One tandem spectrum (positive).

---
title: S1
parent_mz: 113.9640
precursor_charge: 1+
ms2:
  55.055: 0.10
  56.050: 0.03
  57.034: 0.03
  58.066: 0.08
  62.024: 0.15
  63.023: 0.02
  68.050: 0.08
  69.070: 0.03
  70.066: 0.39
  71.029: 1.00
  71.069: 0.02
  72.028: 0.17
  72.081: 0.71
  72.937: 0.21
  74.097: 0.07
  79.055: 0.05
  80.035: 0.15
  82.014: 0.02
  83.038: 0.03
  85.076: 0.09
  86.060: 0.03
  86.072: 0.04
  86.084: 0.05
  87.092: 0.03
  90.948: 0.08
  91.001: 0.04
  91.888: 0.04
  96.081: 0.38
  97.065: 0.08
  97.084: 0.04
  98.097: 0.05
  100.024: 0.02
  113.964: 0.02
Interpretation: Probably not a sample metabolite as such: iron adduct ion, FeC2H4NO+. This scan alone may not settle the call. It comes off at 3.4 min.

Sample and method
Sample origin: Homo sapiens
Instrument: Q Exactive
Study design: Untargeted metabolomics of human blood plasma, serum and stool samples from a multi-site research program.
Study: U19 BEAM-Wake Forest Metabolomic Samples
Keywords: Serum, Plasma, Fecal
